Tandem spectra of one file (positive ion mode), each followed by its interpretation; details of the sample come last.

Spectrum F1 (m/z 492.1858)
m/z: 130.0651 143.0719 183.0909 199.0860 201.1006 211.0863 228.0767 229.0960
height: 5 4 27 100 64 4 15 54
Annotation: Composition C25H26N5O6+; not identified further. Likely class: Diazanaphthalenes. A better scan would help confirm this. tR 2.5 min.
Peaks: m/z 229.0960 C13H13N2O2+; m/z 228.0767 C12H10N3O2+; m/z 201.1006 C12H13N2O+; m/z 199.0860 C12H11N2O+; m/z 183.0909 C12H11N2+; m/z 130.0651 C9H8N+

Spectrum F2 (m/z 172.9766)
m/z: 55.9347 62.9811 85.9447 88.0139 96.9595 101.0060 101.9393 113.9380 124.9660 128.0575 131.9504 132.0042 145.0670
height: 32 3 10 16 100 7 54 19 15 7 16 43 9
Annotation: Reads as inorganic or metal-containing ion. tR 2.5 min.

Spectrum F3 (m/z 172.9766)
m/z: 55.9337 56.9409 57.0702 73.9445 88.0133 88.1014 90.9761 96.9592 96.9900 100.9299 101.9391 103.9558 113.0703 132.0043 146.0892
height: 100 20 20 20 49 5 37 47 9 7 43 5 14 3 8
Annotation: Reads as inorganic or metal-containing ion. tR 2.5 min.

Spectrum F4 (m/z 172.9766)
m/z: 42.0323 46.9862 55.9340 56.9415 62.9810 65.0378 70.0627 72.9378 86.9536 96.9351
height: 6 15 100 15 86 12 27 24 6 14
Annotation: Reads as inorganic or metal-containing ion. tR 2.5 min.

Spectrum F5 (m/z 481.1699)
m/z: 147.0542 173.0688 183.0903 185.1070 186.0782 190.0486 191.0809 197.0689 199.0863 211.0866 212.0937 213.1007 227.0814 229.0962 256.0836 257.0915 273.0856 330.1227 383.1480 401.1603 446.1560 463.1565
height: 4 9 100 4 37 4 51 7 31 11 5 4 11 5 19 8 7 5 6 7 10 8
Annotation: C24H25N4O7+; most likely C24H24N4O7 as [M+H]+. No structure assigned. A better scan would help confirm this. tR 2.5 min.
Peaks: m/z 463.1565 C24H23N4O6+ (H2O lost); m/z 330.1227 C20H16N3O2+ (C4H9NO5 lost); m/z 273.0856 C14H13N2O4+; m/z 257.0915 C14H13N2O3+; m/z 229.0962 C13H13N2O2+; m/z 227.0814 C13H11N2O2+; m/z 213.1007 C13H13N2O+; m/z 211.0866 C13H11N2O+; m/z 199.0863 C12H11N2O+; m/z 197.0689 C12H9N2O+; m/z 191.0809 C10H11N2O2+; m/z 190.0486 C10H8NO3+; m/z 183.0903 C12H11N2+; m/z 173.0688 C10H9N2O+

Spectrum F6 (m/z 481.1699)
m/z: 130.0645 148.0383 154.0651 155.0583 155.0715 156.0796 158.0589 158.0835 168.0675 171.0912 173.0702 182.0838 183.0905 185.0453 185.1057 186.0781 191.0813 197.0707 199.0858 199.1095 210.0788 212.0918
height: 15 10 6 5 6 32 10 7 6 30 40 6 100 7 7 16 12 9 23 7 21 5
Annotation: Composition C24H25N4O7+; not identified further. A better scan would help confirm this. tR 2.5 min.
Peaks: m/z 212.0918 C10H14NO4+; m/z 199.0858 C12H11N2O+; m/z 197.0707 C12H9N2O+; m/z 191.0813 C10H11N2O2+; m/z 185.1057 C12H13N2+; m/z 183.0905 C12H11N2+; m/z 173.0702 C10H9N2O+; m/z 171.0912 C11H11N2+; m/z 158.0589 C10H8NO+; m/z 156.0796 C11H10N+; m/z 155.0715 C8H11O3+; m/z 155.0583 C10H7N2+; m/z 154.0651 C11H8N+; m/z 148.0383 C8H6NO2+; m/z 130.0645 C9H8N+

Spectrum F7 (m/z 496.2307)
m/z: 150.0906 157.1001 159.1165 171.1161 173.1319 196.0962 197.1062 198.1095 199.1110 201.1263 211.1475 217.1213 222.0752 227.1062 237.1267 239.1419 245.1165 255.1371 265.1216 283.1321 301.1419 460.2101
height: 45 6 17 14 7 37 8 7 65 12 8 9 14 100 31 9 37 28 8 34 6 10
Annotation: Best ion formula, uncertain: C28H34NO7+. Another ion of the same compound would help confirm this. tR 2.5 min.
Peaks: m/z 460.2101 C28H30NO5+ (2 H2O lost); m/z 301.1419 C18H21O4+ (C10H13NO3 lost); m/z 283.1321 C18H19O3+; m/z 265.1216 C18H17O2+; m/z 255.1371 C17H19O2+; m/z 245.1165 C15H17O3+; m/z 239.1419 C17H19O+; m/z 237.1267 C17H17O+; m/z 227.1062 C15H15O2+; m/z 222.0752 C11H12NO4+; m/z 217.1213 C14H17O2+; m/z 211.1475 C16H19+; m/z 201.1263 C14H17O+; m/z 199.1110 C14H15O+; m/z 196.0962 C10H14NO3+; m/z 173.1319 C13H17+; m/z 171.1161 C13H15+; m/z 159.1165 C12H15+; m/z 157.1001 C12H13+; m/z 150.0906 C9H12NO+

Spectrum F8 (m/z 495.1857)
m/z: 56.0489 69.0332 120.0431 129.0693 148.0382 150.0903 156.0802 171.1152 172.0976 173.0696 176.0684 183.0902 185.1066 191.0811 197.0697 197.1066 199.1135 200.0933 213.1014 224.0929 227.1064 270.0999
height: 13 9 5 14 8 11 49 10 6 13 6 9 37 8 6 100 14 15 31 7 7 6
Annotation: Best ion formula, uncertain: C25H27N4O7+. A better scan would help confirm this. tR 2.5 min.
Peaks: m/z 270.0999 C18H12N3+; m/z 227.1064 C15H15O2+; m/z 224.0929 C11H14NO4+; m/z 213.1014 C13H13N2O+; m/z 197.1066 C13H13N2+; m/z 197.0697 C12H9N2O+; m/z 191.0811 C10H11N2O2+; m/z 185.1066 C12H13N2+; m/z 183.0902 C12H11N2+; m/z 173.0696 C10H9N2O+; m/z 172.0976 C8H14NO3+; m/z 171.1152 C13H15+; m/z 156.0802 C11H10N+; m/z 150.0903 C9H12NO+; m/z 148.0382 C8H6NO2+; m/z 129.0693 C10H9+; m/z 120.0431 C7H6NO+; m/z 69.0332 C4H5O+; m/z 56.0489 C3H6N+

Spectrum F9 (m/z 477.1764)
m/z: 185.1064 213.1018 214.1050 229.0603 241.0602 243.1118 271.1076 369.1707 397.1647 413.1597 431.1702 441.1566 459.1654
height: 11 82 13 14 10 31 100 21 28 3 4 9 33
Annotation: C25H25N4O6+; most likely C25H24N4O6 as [M+H]+. No structure assigned. A better scan would help confirm this. tR 2.5 min.
Chance of each structure for C25H24N4O6 [M+H]+: CC(=O)c1nc2ccccc2c(=O)n1C(CC1(O)c2ccccc2N2C(=O)C(C)(C)NC21)C(=O)O (0.13); not listed (0.87)
Peaks: m/z 459.1654 C25H23N4O5+ (H2O lost); m/z 441.1566 C25H21N4O4+ (2 H2O lost); m/z 431.1702 C24H23N4O4+ (CH2O2 lost); m/z 271.1076 C15H15N2O3+; m/z 243.1118 C14H15N2O2+; m/z 241.0602 C13H9N2O3+; m/z 229.0603 C12H9N2O3+; m/z 213.1018 C13H13N2O+; m/z 185.1064 C12H13N2+

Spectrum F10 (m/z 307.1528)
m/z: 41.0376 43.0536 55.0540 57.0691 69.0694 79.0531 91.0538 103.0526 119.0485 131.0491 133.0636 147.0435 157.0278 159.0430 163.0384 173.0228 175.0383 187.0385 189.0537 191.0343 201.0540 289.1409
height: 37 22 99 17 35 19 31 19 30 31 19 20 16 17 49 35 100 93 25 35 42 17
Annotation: C17H23O5+; most likely C17H22O5 as [M+H]+. No structure assigned. A better scan would help confirm this. tR 2.6 min.
Chance of each structure for C17H22O5 [M+H]+: CCCCCCCC1CC2=CC(=O)C(C(=O)O)=C(O)C2=CO1 (0.14); not listed (0.86)
Peaks: m/z 289.1409 C17H21O4+ (H2O lost); m/z 191.0343 C10H7O4+ (C7H16O lost); m/z 189.0537 C11H9O3+ (C6H14O2 lost); m/z 175.0383 C10H7O3+ (C7H16O2 lost); m/z 163.0384 C9H7O3+ (C8H16O2 lost); m/z 159.0430 C10H7O2+ (C7H16O3 lost); m/z 147.0435 C9H7O2+ (C8H16O3 lost); m/z 133.0636 C9H9O+ (C8H14O4 lost); m/z 131.0491 C9H7O+ (C8H16O4 lost); m/z 119.0485 C8H7O+ (C9H16O4 lost); m/z 103.0526 C8H7+; m/z 91.0538 C7H7+; m/z 79.0531 C6H7+; m/z 69.0694 C5H9+; m/z 57.0691 C4H9+; m/z 55.0540 C4H7+; m/z 43.0536 C3H7+; m/z 41.0376 C3H5+

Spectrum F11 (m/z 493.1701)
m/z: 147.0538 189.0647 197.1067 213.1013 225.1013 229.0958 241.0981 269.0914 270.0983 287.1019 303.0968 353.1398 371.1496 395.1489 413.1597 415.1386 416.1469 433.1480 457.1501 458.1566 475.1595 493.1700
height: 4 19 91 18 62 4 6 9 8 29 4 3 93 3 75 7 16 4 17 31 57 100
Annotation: Tentative formulas, best first: C25H25N4O7+ 0.16; C23H30N2O8P+ 0.12. Precursor loses H2O to 475.1595, 2 H2O to 457.1501. tR 2.6 min.

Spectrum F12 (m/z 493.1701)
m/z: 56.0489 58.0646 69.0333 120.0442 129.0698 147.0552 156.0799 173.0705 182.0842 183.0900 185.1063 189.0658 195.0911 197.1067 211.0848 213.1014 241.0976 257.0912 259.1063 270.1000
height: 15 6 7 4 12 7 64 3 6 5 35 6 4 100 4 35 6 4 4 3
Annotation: Fragments with one fitting formula: 58.0646 C3H8N+, 56.0489 C3H6N+. tR 2.6 min.

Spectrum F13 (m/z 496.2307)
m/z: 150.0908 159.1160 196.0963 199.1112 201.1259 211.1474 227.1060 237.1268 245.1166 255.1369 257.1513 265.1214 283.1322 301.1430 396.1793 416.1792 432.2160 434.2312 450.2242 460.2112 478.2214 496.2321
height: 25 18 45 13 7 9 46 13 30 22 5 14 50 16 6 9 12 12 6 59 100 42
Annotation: Best ion formula, uncertain: C28H34NO7+. Another ion of the same compound would help confirm this. tR 2.6 min.
Peaks: m/z 496.2321 C28H34NO7+ (precursor); m/z 478.2214 C28H32NO6+ (H2O lost); m/z 460.2112 C28H30NO5+ (2 H2O lost); m/z 450.2242 C27H32NO5+ (CH2O2 lost); m/z 434.2312 C27H32NO4+ (CH2O3 lost); m/z 432.2160 C27H30NO4+ (CH2O2 + H2O lost); m/z 396.1793 C23H26NO5+ (C5H8O2 lost); m/z 301.1430 C18H21O4+ (C10H13NO3 lost); m/z 283.1322 C18H19O3+; m/z 265.1214 C18H17O2+; m/z 257.1513 C17H21O2+; m/z 255.1369 C17H19O2+; m/z 245.1166 C15H17O3+; m/z 237.1268 C17H17O+; m/z 227.1060 C15H15O2+; m/z 211.1474 C16H19+; m/z 201.1259 C14H17O+; m/z 199.1112 C14H15O+; m/z 196.0963 C10H14NO3+; m/z 159.1160 C12H15+; m/z 150.0908 C9H12NO+

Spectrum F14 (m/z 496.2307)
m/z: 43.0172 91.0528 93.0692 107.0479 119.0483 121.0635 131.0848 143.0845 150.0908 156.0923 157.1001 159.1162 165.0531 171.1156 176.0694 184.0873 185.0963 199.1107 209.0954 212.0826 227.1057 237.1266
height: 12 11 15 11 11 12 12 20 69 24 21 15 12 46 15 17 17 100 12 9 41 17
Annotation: Best ion formula, uncertain: C28H34NO7+. A better scan would help confirm this. tR 2.6 min.
Peaks: m/z 237.1266 C17H17O+; m/z 227.1057 C15H15O2+; m/z 209.0954 C15H13O+; m/z 199.1107 C14H15O+; m/z 185.0963 C13H13O+; m/z 176.0694 C10H10NO2+; m/z 171.1156 C13H15+; m/z 165.0531 C9H9O3+; m/z 159.1162 C12H15+; m/z 157.1001 C12H13+; m/z 150.0908 C9H12NO+; m/z 143.0845 C11H11+; m/z 131.0848 C10H11+; m/z 121.0635 C8H9O+; m/z 119.0483 C8H7O+; m/z 107.0479 C7H7O+; m/z 93.0692 C7H9+; m/z 91.0528 C7H7+; m/z 43.0172 C2H3O+

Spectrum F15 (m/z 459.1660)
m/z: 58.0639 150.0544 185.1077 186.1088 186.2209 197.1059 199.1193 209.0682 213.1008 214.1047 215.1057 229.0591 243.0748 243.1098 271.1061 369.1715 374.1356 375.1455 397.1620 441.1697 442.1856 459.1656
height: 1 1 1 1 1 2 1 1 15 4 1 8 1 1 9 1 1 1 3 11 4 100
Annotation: Composition C25H23N4O5+; not identified further. A better scan would help confirm this. tR 2.6 min.
Chance of each structure: CC(=O)c1nc2ccccc2c(=O)n1C1CC2(OC1=O)c1ccccc1N1C(=O)C(C)(C)NC12 as [M+H]+ (0.14); CC(=O)c1nc2ccccc2c(=O)n1C(CC1(O)c2ccccc2N2C(=O)C(C)(C)NC21)C(=O)O as [M+H-H2O]+ (0.04); not listed (0.82)
Peaks: m/z 459.1656 C25H23N4O5+ (precursor); m/z 375.1455 C21H19N4O3+ (C4H4O2 lost); m/z 374.1356 C23H20NO4+ (C2H3N3O lost); m/z 369.1715 C23H21N4O+ (C2H2O4 lost); m/z 243.0748 C13H11N2O3+; m/z 229.0591 C12H9N2O3+; m/z 213.1008 C13H13N2O+; m/z 197.1059 C13H13N2+; m/z 185.1077 C12H13N2+; m/z 150.0544 C8H8NO2+; m/z 58.0639 C3H8N+

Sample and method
Organism: Penicillium atrosanguineum
Acquired on: 6545 Q-TOF LC/MS
Sample metadata: medium: MEA-OX; strain: 34669; extract: methanol 1:1; genotype: wild type; time: 11 days
Data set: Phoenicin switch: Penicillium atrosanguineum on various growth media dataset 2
